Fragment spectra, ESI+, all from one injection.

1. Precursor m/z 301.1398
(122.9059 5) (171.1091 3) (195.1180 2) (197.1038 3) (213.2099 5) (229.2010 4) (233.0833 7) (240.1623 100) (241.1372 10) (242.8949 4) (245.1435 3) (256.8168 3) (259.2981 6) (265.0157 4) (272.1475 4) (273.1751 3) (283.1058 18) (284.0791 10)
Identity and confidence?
Tentative composition C16H22NaO4+. A better scan would help confirm this. Observed at 948 s.

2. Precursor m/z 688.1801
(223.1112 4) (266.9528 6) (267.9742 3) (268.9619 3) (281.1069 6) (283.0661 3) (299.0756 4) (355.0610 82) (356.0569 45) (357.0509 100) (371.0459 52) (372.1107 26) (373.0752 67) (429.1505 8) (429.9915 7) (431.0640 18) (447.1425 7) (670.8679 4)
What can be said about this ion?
Reads as siloxane background ion. A better scan would help confirm this. Confidence 0.93. Observed at 950 s.

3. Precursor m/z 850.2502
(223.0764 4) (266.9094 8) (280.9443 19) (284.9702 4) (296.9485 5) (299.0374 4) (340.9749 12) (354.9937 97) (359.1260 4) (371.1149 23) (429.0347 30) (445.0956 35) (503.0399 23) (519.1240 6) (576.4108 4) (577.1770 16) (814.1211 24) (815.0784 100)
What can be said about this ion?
Reads as siloxane background ion. A better scan would help confirm this. Confidence 0.93. Observed at 952 s.

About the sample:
Instrument: LTQ Velos ETD
Sample: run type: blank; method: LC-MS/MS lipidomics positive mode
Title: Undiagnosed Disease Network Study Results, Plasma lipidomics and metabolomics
